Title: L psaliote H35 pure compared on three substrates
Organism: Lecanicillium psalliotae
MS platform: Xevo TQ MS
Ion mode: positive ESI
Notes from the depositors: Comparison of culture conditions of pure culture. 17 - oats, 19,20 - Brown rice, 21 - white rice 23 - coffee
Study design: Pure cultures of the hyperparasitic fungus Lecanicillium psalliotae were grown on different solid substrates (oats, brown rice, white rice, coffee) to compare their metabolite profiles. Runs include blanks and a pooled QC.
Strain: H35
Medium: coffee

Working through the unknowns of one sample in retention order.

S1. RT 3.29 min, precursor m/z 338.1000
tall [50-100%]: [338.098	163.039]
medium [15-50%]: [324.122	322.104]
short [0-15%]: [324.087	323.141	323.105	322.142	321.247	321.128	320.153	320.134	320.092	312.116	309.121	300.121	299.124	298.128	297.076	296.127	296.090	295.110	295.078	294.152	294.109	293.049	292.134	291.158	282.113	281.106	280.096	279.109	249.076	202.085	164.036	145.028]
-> Neutral losses: C2H2O to 296.090, CO2 to 294.109. Formula: undetermined. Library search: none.

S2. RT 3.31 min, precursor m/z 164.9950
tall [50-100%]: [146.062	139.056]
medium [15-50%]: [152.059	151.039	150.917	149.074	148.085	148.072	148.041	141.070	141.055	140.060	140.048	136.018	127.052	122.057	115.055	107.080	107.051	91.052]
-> Formula: undetermined. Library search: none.

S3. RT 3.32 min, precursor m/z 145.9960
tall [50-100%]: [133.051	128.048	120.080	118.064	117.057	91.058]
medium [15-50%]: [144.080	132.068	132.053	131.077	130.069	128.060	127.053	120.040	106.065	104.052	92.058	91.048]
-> Formula: undetermined. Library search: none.

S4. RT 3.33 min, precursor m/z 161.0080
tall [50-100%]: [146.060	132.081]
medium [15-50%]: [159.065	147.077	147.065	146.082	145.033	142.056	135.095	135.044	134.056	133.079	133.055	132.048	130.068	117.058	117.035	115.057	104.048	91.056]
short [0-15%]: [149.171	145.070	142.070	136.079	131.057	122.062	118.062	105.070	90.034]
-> Low-mass fragments fit 90.034 C6H4N+. Formula: undetermined. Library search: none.

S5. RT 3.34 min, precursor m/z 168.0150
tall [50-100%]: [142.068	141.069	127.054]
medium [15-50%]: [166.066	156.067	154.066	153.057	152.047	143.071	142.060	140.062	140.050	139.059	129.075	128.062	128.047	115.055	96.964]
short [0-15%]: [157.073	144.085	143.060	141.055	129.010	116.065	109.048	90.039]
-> Formula: undetermined. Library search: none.

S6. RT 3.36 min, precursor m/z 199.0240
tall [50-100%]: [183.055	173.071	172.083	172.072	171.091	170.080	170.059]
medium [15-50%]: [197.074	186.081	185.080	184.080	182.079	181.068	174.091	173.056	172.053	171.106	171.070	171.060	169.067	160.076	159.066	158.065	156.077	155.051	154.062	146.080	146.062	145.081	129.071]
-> Formula: undetermined. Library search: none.

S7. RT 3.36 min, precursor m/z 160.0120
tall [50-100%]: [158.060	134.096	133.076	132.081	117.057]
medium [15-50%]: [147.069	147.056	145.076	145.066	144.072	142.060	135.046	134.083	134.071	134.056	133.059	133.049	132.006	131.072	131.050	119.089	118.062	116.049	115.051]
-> Formula: undetermined. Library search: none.

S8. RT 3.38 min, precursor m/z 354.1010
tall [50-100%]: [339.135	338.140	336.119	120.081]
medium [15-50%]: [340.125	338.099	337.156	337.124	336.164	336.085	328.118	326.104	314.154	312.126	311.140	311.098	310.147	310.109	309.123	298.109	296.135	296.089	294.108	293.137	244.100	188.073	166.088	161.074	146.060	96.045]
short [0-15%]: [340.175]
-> Low-mass fragments fit 120.081 C8H10N+, 96.045 C5H6NO+. Formula: undetermined. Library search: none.
